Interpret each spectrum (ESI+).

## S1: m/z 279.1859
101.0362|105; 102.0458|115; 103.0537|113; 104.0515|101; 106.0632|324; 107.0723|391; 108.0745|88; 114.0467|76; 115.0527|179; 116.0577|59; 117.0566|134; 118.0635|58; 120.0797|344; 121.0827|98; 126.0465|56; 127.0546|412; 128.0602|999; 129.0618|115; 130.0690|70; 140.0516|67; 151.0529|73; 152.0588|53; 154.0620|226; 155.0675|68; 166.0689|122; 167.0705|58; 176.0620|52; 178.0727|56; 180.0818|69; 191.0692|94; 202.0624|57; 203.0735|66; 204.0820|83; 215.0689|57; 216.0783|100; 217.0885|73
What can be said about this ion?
Ion formula C19H23N2+; adduct and structure open. A better scan would help confirm this. Some main peaks are unassigned, so the spectrum may be mixed. Eluted at 13.5 min.

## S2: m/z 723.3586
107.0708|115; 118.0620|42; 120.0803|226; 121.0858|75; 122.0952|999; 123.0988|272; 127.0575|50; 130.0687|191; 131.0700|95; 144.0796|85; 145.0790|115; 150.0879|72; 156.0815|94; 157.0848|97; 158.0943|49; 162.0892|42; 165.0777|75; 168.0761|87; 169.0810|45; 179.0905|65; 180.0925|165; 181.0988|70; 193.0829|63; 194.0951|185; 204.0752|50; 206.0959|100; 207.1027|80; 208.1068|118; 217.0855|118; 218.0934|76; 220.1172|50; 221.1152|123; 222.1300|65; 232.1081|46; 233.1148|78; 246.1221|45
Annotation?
Tentative composition C42H51N4O5S+. A better scan would help confirm this. Eluted at 13.6 min.

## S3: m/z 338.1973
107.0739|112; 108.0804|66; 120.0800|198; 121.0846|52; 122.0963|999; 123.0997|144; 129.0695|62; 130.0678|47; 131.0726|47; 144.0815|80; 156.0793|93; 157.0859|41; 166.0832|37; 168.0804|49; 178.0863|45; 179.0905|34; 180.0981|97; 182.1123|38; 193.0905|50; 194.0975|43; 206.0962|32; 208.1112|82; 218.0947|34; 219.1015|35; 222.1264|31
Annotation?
Fragments with one fitting formula: 129.0695 C10H9+, 122.0963 C8H12N+, 120.0800 C8H10N+, 108.0804 C7H10N+. Tentative formulas, best first: C18H28NO5+ 0.15. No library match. Eluted at 13.6 min.

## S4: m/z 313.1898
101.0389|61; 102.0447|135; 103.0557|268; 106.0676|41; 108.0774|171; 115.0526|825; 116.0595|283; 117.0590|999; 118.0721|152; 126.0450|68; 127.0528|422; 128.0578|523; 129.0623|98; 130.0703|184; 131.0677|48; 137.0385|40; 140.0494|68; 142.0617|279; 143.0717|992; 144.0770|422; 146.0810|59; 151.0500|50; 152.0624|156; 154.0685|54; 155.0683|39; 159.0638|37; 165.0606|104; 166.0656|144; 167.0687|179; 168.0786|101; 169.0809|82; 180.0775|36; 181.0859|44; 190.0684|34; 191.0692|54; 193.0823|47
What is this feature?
Tentative composition C19H25N2O2+. Some main peaks are unassigned, so the spectrum may be mixed. Eluted at 13.4 min.

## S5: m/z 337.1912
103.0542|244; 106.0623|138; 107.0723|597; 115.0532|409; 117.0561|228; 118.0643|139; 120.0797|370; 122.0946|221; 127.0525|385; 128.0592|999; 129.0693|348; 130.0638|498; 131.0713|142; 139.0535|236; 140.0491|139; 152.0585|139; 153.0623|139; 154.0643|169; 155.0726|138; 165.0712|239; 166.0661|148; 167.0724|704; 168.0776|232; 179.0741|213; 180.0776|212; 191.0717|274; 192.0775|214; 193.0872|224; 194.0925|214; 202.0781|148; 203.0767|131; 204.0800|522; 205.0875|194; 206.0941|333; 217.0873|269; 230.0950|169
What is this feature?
Ion formula C21H25N2O2+; adduct and structure open. Eluted at 12.7 min.

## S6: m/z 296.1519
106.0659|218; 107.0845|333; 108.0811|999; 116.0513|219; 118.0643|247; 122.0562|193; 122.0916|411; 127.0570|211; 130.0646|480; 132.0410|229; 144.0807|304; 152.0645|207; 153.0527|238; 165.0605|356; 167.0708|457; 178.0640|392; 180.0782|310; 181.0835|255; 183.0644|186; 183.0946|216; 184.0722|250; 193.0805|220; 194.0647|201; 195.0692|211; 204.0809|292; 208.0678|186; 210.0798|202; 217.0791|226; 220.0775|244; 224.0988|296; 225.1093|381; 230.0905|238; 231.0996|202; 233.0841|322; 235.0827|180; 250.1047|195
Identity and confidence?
Fragments with one fitting formula: 144.0807 C10H10N+, 130.0646 C9H8N+, 118.0643 C8H8N+. No confident formula. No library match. Eluted at 15.1 min.

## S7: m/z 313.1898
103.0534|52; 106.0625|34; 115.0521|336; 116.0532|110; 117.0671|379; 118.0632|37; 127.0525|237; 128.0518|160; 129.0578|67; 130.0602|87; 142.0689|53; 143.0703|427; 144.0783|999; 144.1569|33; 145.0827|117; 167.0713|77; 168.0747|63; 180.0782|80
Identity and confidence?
Tentative composition C19H25N2O2+. Some main peaks are unassigned, so the spectrum may be mixed. Eluted at 14.3 min.

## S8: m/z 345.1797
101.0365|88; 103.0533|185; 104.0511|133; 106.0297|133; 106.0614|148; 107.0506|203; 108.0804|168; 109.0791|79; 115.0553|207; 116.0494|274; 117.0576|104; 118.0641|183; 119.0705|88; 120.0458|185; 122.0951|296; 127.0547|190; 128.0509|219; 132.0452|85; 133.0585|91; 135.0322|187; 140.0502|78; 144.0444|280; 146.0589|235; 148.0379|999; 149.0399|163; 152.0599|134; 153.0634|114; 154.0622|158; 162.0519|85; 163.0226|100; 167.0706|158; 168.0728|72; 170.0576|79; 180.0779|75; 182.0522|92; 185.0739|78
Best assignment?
Fragments with one fitting formula: 118.0641 C8H8N+, 116.0494 C8H6N+, 108.0804 C7H10N+, 103.0533 C8H7+. No confident formula. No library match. Eluted at 15.3 min.

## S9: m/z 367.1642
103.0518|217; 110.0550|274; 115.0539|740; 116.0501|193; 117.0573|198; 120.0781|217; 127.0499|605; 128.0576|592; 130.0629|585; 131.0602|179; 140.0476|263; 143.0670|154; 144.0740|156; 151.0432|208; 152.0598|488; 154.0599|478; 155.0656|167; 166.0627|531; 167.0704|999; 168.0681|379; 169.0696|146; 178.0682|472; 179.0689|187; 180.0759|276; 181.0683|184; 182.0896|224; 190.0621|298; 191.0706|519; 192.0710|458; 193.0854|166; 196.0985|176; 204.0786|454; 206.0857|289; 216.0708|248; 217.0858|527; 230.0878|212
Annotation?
Fragments with one fitting formula: 131.0602 C8H7N2+, 127.0499 C5H7N2O2+, 115.0539 C9H7+. No confident formula. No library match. Eluted at 13.1 min.

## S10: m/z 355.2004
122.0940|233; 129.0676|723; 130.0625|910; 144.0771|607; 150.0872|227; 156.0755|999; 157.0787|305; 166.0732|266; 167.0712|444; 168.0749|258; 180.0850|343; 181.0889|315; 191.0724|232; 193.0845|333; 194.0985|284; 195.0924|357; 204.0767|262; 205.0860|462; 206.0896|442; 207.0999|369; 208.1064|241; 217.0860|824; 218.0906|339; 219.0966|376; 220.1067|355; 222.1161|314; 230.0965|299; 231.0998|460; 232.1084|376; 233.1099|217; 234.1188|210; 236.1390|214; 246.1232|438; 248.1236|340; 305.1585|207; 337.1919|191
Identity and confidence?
Tentative composition C21H27N2O3+. A better scan would help confirm this. Eluted at 13.0 min.

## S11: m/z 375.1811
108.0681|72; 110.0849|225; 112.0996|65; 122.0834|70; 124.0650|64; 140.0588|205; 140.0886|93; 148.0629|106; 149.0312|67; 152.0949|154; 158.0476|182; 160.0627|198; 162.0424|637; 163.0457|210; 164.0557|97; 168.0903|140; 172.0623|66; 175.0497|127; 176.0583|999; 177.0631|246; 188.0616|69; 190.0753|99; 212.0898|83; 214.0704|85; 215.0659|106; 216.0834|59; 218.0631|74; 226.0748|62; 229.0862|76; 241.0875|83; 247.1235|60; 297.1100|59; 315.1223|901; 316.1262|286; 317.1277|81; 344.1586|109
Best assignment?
Fragments with one fitting formula: 164.0557 C6H6N5O+. No confident formula. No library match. Eluted at 13.7 min.

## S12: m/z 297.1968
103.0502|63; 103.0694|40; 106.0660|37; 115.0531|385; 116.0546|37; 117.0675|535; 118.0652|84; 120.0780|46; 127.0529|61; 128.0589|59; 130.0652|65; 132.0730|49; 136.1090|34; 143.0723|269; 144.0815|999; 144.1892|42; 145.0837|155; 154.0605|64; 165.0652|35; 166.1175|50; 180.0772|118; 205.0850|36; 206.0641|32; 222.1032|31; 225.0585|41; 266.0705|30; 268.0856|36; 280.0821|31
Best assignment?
Tentative composition C19H25N2O+. A better scan would help confirm this. Eluted at 14.2 min.

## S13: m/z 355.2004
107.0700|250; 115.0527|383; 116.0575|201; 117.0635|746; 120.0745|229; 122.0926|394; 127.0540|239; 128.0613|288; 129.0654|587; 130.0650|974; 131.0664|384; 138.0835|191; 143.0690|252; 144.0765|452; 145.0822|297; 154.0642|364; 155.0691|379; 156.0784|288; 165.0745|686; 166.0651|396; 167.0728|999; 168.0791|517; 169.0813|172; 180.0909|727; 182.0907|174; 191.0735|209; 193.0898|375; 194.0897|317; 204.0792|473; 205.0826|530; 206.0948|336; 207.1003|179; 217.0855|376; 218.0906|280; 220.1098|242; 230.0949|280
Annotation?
Fragments with one fitting formula: 144.0765 C5H10N3O2+, 130.0650 C9H8N+, 129.0654 C5H9N2O2+, 127.0540 C10H7+, 107.0700 C4H11O3+. No confident formula. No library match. Eluted at 14.4 min.

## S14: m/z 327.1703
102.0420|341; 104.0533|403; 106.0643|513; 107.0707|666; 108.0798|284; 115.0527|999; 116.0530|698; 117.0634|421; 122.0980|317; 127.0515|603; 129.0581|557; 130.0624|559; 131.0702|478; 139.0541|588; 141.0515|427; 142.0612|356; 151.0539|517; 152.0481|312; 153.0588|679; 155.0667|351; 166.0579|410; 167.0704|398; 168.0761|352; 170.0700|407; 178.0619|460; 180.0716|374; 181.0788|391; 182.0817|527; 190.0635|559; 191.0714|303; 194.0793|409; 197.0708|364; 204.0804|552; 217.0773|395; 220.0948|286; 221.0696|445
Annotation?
Ion C19H23N2O3+, likely [M+H]+ of C19H22N2O3; structure open. Eluted at 15.2 min.

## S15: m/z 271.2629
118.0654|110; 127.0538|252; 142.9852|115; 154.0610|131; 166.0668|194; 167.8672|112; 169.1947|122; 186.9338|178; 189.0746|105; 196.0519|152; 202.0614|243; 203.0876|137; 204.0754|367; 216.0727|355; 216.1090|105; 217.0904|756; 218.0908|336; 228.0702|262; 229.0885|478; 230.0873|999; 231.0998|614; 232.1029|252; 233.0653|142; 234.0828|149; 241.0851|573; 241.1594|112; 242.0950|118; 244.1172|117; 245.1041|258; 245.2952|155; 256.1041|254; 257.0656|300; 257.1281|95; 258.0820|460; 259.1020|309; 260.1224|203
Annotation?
Fragments with one fitting formula: 169.1947 C12H25+. No confident formula. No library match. Eluted at 12.9 min.

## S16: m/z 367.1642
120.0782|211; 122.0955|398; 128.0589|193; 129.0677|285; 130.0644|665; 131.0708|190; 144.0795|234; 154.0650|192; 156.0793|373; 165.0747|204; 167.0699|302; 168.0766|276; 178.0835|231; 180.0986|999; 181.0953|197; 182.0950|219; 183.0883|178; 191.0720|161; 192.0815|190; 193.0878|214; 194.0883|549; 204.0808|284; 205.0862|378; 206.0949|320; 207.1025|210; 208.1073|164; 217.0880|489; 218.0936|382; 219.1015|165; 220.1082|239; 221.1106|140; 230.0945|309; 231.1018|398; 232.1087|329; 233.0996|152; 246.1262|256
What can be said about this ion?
Fragments with one fitting formula: 168.0766 C7H10N3O2+, 167.0699 C9H11O3+, 154.0650 C11H8N+, 130.0644 C9H8N+, 122.0955 C8H12N+. No confident formula. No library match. Eluted at 14.9 min.

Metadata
Organism or sample type: Mostuea brunonis
Instrument: Agilent 6530 QTOF
Preparation in this study: Stem alkaloid extract analysed on an Agilent 6530 QTOF.
Sample: extract: alkaloid extract; method: Agilent 6530 QTOF; material: stem
Study: Mostuea brunonis stem alkaloid extract
